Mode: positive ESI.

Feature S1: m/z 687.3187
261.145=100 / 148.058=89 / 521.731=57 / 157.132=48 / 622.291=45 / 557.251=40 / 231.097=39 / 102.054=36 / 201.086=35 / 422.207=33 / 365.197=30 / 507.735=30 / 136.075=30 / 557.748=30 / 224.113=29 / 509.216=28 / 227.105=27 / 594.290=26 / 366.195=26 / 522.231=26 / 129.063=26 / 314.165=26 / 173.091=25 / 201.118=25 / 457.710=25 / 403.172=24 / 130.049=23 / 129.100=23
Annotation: Low-mass fragments fit 173.091 C7H13N2O3+, 136.075 C8H10NO+, 130.049 C5H8NO3+, 102.054 C4H8NO2+. Commonly read as 136.075 (tyrosine immonium), though other structures fit. No confident formula. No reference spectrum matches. RT 3.5 min.

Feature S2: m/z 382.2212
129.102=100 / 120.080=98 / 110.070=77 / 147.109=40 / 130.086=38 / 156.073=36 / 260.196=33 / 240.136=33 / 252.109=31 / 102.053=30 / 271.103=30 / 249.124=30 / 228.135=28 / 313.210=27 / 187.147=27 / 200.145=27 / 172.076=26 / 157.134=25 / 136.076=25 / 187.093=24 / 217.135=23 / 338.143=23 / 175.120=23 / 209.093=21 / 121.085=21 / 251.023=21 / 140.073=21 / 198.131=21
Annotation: Best ion formula, uncertain: C20H32NO6+. Some main peaks are unassigned, so the spectrum may be mixed. RT 3.5 min.

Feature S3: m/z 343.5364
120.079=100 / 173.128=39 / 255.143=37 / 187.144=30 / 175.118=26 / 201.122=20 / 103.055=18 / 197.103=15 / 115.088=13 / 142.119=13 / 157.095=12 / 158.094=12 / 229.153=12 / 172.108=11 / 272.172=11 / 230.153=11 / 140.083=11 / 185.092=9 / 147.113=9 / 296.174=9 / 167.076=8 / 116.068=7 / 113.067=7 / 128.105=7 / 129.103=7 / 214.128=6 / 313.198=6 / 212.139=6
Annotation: No confident formula. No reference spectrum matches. RT 3.5 min.

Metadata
Source: Mus musculus
Acquired on: maXis
Preparation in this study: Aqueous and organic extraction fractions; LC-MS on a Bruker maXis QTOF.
Study design: Control mouse dataset with aqueous (A) and organic (B) extraction fractions of numbered samples, plus chow, stool, control and QC samples. Runs are triplicate injections of each sample.
Extract: aqueous
Data set: Mouse dataset
